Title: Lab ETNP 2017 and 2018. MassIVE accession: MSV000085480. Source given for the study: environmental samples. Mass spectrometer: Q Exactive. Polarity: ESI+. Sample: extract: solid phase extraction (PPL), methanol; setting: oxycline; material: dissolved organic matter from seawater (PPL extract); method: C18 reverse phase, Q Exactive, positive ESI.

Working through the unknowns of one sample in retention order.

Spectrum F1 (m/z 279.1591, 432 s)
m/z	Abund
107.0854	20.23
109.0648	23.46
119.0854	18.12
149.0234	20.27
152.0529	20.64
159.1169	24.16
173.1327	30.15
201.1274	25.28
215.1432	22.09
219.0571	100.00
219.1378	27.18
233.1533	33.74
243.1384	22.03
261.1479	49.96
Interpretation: C16H23O4+; most likely C16H22O4 as [M+H]+. No structure assigned.
Annotated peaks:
  107.0854 C8H11+ loss of C8H12O4
  109.0648 C7H9O+ loss of C9H14O3
  119.0854 C9H11+ loss of C7H12O4
  149.0234 C8H5O3+ loss of C8H18O
  159.1169 C12H15+ loss of C4H8O4
  173.1327 C13H17+ loss of C3H6O4
  201.1274 C14H17O+ loss of C2H6O3
  215.1432 C15H19O+ loss of CH2O2 + H2O
  219.1378 C14H19O2+ loss of C2H4O2
  233.1533 C15H21O2+ loss of CH2O2
  243.1384 C16H19O2+ loss of 2 H2O
  261.1479 C16H21O3+ loss of H2O

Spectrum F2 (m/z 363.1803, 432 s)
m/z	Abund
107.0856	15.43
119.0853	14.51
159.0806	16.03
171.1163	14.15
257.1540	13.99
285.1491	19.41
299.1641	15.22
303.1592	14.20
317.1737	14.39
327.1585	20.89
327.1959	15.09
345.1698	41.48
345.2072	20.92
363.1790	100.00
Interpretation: C20H27O6+; most likely C20H26O6 as [M+H]+. No structure assigned.
Annotated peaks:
  107.0856 C8H11+
  119.0853 C9H11+
  159.0806 C11H11O+
  171.1163 C13H15+ loss of C7H12O6
  257.1540 C17H21O2+ loss of C3H6O4
  285.1491 C18H21O3+ loss of C2H6O3
  299.1641 C19H23O3+ loss of CH2O2 + H2O
  303.1592 C18H23O4+ loss of C2H4O2
  317.1737 C19H25O4+ loss of CH2O2
  327.1585 C20H23O4+ loss of 2 H2O
  345.1698 C20H25O5+ loss of H2O
  363.1790 precursor

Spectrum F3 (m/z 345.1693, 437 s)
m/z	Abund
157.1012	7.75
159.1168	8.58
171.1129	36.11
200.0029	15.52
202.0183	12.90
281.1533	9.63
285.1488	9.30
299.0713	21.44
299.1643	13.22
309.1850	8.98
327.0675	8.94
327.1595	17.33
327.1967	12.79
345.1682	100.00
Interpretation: Composition C20H25O5+; not identified further. A better scan would help confirm this.
Annotated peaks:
  157.1012 C12H13+ loss of C8H12O5
  159.1168 C12H15+ loss of C8H10O5
  281.1533 C19H21O2+ loss of CH2O2 + H2O
  285.1488 C18H21O3+ loss of C2H4O2
  299.1643 C19H23O3+ loss of CH2O2
  327.1595 C20H23O4+ loss of H2O
  345.1682 precursor

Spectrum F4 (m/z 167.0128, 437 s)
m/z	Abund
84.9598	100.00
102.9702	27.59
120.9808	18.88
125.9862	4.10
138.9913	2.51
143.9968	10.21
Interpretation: Likely inorganic or metal-containing ion.

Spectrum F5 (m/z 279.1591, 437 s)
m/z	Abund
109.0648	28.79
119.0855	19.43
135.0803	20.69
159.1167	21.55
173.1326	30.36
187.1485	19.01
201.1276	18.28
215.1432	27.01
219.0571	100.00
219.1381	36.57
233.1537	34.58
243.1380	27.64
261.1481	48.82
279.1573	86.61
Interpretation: C16H23O4+; most likely C16H22O4 as [M+H]+. No structure assigned.
Annotated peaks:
  109.0648 C7H9O+ loss of C9H14O3
  119.0855 C9H11+ loss of C7H12O4
  135.0803 C9H11O+ loss of C7H12O3
  159.1167 C12H15+ loss of C4H8O4
  173.1326 C13H17+ loss of C3H6O4
  187.1485 C14H19+ loss of C2H4O4
  201.1276 C14H17O+ loss of C2H6O3
  215.1432 C15H19O+ loss of CH2O2 + H2O
  219.1381 C14H19O2+ loss of C2H4O2
  233.1537 C15H21O2+ loss of CH2O2
  243.1380 C16H19O2+ loss of 2 H2O
  261.1481 C16H21O3+ loss of H2O
  279.1573 precursor

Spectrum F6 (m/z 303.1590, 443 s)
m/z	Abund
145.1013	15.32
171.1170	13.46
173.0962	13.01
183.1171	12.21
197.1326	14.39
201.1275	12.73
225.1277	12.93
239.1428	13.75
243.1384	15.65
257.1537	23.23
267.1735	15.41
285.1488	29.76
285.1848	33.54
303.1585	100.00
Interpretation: Composition C18H23O4+; not identified further.
Annotated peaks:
  145.1013 C11H13+ loss of C7H10O4
  171.1170 C13H15+ loss of C5H8O4
  173.0962 C12H13O+ loss of C6H10O3
  183.1171 C14H15+ loss of C4H8O4
  197.1326 C15H17+ loss of C3H6O4
  201.1275 C14H17O+ loss of C4H6O3
  225.1277 C16H17O+ loss of C2H6O3
  239.1428 C17H19O+ loss of CH2O2 + H2O
  243.1384 C16H19O2+ loss of C2H4O2
  257.1537 C17H21O2+ loss of CH2O2
  285.1488 C18H21O3+ loss of H2O
  303.1585 precursor

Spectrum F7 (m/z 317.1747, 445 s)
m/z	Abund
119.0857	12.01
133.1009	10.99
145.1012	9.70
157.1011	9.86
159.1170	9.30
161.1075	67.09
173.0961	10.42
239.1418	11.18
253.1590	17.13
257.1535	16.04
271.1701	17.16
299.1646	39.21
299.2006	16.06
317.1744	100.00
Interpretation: C19H25O4+; most likely C19H24O4 as [M+H]+. No structure assigned.
Annotated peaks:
  119.0857 C9H11+ loss of C10H14O4
  133.1009 C10H13+ loss of C9H12O4
  145.1012 C11H13+ loss of C8H12O4
  157.1011 C12H13+ loss of C7H12O4
  159.1170 C12H15+ loss of C7H10O4
  173.0961 C12H13O+ loss of C7H12O3
  253.1590 C18H21O+ loss of CH2O2 + H2O
  257.1535 C17H21O2+ loss of C2H4O2
  271.1701 C18H23O2+ loss of CH2O2
  299.1646 C19H23O3+ loss of H2O
  317.1744 precursor

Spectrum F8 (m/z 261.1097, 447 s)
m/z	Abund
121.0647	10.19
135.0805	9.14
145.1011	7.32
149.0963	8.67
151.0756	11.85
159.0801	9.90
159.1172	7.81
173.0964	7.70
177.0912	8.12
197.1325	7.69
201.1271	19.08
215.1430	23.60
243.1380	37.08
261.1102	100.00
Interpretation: C13H18NaO4+; most likely C13H18O4 as [M+Na]+. No structure assigned.
Annotated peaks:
  121.0647 C8H9O+ loss of C5H9NaO3
  135.0805 C9H11O+ loss of C4H7NaO3
  145.1011 C11H13+ loss of C2H5NaO4
  149.0963 C10H13O+ loss of C3H5NaO3
  151.0756 C9H11O2+ loss of C4H7NaO2
  159.0801 C11H11O+ loss of C2H7NaO3
  159.1172 C12H15+ loss of CH3NaO4
  173.0964 C12H13O+ loss of CH5NaO3
  177.0912 C11H13O2+ loss of C2H5NaO2
  261.1102 precursor

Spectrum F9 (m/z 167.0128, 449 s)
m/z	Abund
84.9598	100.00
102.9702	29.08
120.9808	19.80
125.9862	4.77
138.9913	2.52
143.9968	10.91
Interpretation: Likely inorganic or metal-containing ion.

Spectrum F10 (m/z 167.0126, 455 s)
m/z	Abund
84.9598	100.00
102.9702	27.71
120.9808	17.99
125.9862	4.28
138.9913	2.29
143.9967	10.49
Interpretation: Likely inorganic or metal-containing ion.

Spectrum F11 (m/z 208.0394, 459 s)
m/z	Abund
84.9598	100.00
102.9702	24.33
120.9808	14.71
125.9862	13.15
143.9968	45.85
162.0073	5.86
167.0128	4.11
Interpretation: Reads as calcium adduct ion (CaC7H10N3O2+).

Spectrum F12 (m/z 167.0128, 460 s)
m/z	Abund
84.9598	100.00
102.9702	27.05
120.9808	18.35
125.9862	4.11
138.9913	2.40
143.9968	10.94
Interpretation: Likely inorganic or metal-containing ion.

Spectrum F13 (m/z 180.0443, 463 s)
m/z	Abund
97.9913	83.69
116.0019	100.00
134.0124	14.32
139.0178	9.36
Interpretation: Reads as calcium adduct ion (CaC6H10N3O+).

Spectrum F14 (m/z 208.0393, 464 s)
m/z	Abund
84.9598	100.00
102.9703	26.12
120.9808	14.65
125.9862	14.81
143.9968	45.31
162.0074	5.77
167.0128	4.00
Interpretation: Reads as calcium adduct ion (CaC7H10N3O2+).

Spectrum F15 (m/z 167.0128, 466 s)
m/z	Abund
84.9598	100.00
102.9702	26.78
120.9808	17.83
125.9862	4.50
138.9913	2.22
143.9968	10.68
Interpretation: Likely inorganic or metal-containing ion.
